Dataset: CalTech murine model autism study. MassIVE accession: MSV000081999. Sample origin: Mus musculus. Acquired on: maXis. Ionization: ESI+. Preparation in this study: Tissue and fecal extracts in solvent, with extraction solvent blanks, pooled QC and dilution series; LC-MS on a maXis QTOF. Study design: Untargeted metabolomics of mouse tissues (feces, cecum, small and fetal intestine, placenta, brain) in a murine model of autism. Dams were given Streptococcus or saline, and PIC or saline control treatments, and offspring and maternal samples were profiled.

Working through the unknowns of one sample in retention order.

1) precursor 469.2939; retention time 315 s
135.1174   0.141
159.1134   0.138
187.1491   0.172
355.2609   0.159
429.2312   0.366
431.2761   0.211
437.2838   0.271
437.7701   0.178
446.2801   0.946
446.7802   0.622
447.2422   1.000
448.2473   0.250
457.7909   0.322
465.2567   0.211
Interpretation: Small ions: 159.1134 C7H15N2O2+, 135.1174 C10H15+.

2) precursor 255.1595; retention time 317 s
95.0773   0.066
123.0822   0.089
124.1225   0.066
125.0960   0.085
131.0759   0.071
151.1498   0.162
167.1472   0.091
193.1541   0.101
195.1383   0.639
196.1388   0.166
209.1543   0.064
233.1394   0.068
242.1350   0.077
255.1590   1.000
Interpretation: Ion formula probably C14H23O4+. This scan alone may not settle the call.

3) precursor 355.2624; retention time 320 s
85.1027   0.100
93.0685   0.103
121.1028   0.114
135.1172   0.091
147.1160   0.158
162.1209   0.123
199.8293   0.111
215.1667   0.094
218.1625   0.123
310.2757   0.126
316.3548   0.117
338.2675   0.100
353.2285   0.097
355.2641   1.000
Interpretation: Ion formula probably C24H35O2+.

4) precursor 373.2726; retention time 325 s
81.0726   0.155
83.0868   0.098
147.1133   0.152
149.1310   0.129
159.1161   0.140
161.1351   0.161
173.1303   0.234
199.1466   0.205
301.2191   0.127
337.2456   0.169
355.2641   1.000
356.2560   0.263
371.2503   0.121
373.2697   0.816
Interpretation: Small ions: 147.1133 C6H15N2O2+. Formula candidates: C24H37O3+, score 0.40.

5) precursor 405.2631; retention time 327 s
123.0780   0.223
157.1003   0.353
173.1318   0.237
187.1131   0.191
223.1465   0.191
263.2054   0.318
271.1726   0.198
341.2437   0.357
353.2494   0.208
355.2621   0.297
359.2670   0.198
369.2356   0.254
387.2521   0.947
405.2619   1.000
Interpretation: C24H37O5+; most likely C24H36O5 as [M+H]+. No structure assigned.

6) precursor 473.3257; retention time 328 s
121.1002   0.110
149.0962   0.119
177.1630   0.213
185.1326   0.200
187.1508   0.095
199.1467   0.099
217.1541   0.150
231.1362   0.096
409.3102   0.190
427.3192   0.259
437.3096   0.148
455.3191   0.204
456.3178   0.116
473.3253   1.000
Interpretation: Ion formula C29H45O5+; adduct and structure open.

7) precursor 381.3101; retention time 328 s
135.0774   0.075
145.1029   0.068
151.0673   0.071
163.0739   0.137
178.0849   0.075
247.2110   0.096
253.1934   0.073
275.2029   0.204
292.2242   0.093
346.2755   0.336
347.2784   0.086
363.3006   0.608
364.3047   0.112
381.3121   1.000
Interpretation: Ion formula probably C22H41N2O3+. This scan alone may not settle the call.

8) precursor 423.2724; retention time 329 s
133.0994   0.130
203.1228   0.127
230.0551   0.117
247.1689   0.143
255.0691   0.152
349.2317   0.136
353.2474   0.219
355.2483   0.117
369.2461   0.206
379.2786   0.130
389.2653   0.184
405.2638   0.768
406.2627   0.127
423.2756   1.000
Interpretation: Ion formula C24H39O6+; adduct and structure open. This scan alone may not settle the call.

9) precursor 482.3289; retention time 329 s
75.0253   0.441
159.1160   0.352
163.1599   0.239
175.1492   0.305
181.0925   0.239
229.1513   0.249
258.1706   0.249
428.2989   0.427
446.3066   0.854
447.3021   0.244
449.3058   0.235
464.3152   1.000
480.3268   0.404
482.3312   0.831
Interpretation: Ion formula C27H48NO4S+; adduct and structure open. This scan alone may not settle the call.

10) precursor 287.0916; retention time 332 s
119.0039   0.035
147.0433   0.313 (C9H7O2+)
167.0338   0.926 (C8H7O4+)
168.0395   0.060
185.0400   0.034
209.1192   0.037
218.1339   0.035
233.0602   0.039 (C16H9O2+ loss of 3 H2O)
233.1197   0.051
234.0239   0.035
238.0681   0.033
253.1172   0.040
271.1463   0.053
287.0926   1.000 (C16H15O5+ precursor)
Interpretation: Tentatively COc1cc(O)cc2c1C(=O)CC(c1ccc(O)cc1)O2 or a related isomer (C16H14O5, [M+H]+). This scan alone may not settle the call. (p = 0.54).
Possible structures for C16H14O5 [M+H]+ (probability): COc1cc(O)cc2c1C(=O)CC(c1ccc(O)cc1)O2 (0.17); Sakuranetin, COc1cc(O)c2c(c1)OC(c1ccc(O)cc1)CC2=O (0.06); COc1cc(O)cc2c1OC(c1ccc(O)cc1)CC2=O (0.05); Poriol, Cc1c(O)cc2c(c1O)C(=O)CC(c1ccc(O)cc1)O2 (0.04); COc1cc(O)c2c(c1)C(=O)CC(c1ccc(O)cc1)O2 (0.03); something else (0.65)

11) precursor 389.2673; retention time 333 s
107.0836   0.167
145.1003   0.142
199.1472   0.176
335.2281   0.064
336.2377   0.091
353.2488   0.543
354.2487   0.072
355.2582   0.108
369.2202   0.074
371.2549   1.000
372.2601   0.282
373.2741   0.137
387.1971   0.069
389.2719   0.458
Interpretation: Ion formula probably C24H37O4+.

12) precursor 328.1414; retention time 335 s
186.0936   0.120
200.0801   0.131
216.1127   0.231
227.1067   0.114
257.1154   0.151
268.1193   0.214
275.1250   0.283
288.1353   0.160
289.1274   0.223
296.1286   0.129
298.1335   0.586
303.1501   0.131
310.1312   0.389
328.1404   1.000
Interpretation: Mass differences fit H2O to 310.1312, C2H4O2 to 268.1193.

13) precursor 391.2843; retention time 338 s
119.0866   0.108
133.0984   0.055
135.1171   0.051 (C10H15+)
147.1171   0.096 (C11H15+)
159.1178   0.116
161.1343   0.119
199.1460   0.056
215.1782   0.061
337.2563   0.061
355.2627   0.694 (C24H35O2+ loss of 2 H2O)
356.2693   0.180
373.2740   1.000 (C24H37O3+ loss of H2O)
374.2769   0.274
391.2890   0.107
Interpretation: Ion formula C24H39O4+; adduct and structure open. This scan alone may not settle the call. (p = 0.98)

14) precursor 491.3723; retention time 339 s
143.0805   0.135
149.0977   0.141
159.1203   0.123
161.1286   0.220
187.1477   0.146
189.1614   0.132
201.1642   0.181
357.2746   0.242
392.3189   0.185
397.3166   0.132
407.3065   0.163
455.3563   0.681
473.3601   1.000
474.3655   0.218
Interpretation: Ion formula C30H51O5+; adduct and structure open.

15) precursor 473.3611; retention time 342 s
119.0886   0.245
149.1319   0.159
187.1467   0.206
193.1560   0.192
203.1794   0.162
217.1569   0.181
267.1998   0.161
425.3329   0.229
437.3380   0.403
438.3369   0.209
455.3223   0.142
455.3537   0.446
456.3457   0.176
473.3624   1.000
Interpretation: Ion formula probably C30H49O4+.

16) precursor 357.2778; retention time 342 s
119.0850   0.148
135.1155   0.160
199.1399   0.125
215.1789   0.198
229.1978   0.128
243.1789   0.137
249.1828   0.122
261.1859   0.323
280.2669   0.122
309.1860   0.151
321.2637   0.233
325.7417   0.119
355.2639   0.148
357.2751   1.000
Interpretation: Small ions: 119.0850 C9H11+.

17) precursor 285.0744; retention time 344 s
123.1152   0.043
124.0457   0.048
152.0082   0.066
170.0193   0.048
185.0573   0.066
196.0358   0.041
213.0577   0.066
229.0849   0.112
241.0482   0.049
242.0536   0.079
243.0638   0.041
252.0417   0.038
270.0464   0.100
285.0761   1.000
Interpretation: Ion formula C16H13O5+; adduct and structure open. This scan alone may not settle the call.

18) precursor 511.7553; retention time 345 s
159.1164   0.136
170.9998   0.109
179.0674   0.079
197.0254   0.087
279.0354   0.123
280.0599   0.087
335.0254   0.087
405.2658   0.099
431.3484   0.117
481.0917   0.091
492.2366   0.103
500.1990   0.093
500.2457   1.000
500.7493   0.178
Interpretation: Small ions: 159.1164 C12H15+.

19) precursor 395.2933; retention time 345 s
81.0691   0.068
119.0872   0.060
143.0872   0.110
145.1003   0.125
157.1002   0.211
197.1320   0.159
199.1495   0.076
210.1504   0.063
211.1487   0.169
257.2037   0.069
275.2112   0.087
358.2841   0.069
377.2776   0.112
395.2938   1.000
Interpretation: No confident match or formula.

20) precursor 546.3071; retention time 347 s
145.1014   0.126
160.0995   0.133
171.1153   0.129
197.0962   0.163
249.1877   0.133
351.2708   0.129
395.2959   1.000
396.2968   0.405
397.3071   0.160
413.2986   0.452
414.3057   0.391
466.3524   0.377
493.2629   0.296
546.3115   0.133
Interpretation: Ion formula probably C27H48NO8S+. This scan alone may not settle the call.

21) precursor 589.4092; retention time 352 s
119.0867   0.136
161.1284   0.133
177.1586   0.097
187.1490   0.111 (C14H19+)
201.1630   0.145 (C15H21+)
219.1752   0.146 (C15H23O+)
245.1889   0.107 (C17H25O+)
253.1959   0.111 (C19H25+)
255.2105   0.121 (C19H27+)
421.3447   0.672 (C30H45O+)
422.3504   0.330
439.3571   1.000 (C30H47O2+)
440.3607   0.136
553.3866   0.127 (C35H53O5+ loss of 2 H2O)
Interpretation: C35H57O7+; most likely C35H56O7 as [M+H]+. No structure assigned. (p = 0.71)

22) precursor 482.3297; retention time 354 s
75.0263   0.141 (C3H7S+)
174.0935   0.107
209.1314   0.110
319.2437   0.147
337.2538   0.294
338.2524   0.084 (C20H36NOS+)
428.2983   1.000 (C27H42NOS+ loss of 3 H2O)
429.3021   0.228
430.3063   0.077
446.3079   0.672 (C27H44NO2S+ loss of 2 H2O)
447.3108   0.206
464.3223   0.331
465.3165   0.075
482.3283   0.719 (C27H48NO4S+ precursor)
Interpretation: Tentatively CSCCNC(=O)CCC(C)C1CCC2C3C(O)CC4CC(O)CCC4(C)C3CC(O)C12C or a related isomer (C27H47NO4S, [M+H]+). (p = 0.52).
Possible structures for C27H47NO4S [M+H]+ (probability): CSCCNC(=O)CCC(C)C1CCC2C3C(O)CC4CC(O)CCC4(C)C3CC(O)C12C (0.41); CSCCNC(=O)CCC(C)C1CCC2C3C(O)C(O)C4CC(O)CCC4(C)C3CCC12C (0.12); something else (0.47)

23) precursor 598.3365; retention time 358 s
146.0595   0.044 (C9H8NO+)
148.0352   0.030
162.0548   0.488 (C9H8NO2+)
163.0568   0.124
190.0493   0.193 (C10H8NO3+)
208.0608   1.000 (C10H10NO4+)
209.0639   0.131
373.2738   0.033
391.2855   0.067 (C24H39O4+)
562.3175   0.041 (C34H44NO6+ loss of 2 H2O)
580.3317   0.035
598.3279   0.120
Interpretation: Ion formula probably C34H48NO8+. This scan alone may not settle the call. (p = 0.75)

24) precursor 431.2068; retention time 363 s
111.0433   0.109 (C6H7O2+)
112.0881   0.055
123.0818   0.063
133.0647   1.000 (C9H9O+)
134.0698   0.077
159.1145   0.077
161.1339   0.073
279.1204   0.069
297.1322   0.728 (C15H21O6+)
298.1373   0.131
350.2199   0.055
355.2644   0.055
391.1852   0.057
395.3113   0.077
Interpretation: Ion formula probably C24H31O7+. This scan alone may not settle the call. (p = 0.77)

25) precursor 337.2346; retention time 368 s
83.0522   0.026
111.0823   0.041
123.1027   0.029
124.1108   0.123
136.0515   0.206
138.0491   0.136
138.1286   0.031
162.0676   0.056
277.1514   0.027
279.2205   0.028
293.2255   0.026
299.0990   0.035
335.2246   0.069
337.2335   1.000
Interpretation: Ion formula C18H34NaO4+; adduct and structure open. Another ion of the same compound would help confirm this.

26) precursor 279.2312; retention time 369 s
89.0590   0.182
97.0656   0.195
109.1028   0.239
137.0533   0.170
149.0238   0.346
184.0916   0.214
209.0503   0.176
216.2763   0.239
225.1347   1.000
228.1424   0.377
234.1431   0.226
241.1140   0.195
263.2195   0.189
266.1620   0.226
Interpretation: Ion formula C18H31O2+; adduct and structure open. This scan alone may not settle the call. Some main peaks are unassigned, so the spectrum may be mixed.

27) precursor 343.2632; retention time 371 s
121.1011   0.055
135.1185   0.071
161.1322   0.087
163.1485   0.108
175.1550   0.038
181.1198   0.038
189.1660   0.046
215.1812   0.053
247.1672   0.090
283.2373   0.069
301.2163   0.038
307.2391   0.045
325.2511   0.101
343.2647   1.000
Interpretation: Likely the lipid FA 23:6 (C23H34O2, [M+H]+).

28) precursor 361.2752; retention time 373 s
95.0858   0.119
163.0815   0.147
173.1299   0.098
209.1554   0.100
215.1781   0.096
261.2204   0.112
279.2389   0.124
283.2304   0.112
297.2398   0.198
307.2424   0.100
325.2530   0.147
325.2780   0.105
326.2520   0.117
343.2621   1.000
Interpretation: Small ions: 95.0858 C7H11+.

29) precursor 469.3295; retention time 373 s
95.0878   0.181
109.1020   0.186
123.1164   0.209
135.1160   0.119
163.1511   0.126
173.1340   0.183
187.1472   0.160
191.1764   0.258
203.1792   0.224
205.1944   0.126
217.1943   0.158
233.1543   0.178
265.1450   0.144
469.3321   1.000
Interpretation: Ion formula C30H45O4+; adduct and structure open. This scan alone may not settle the call.
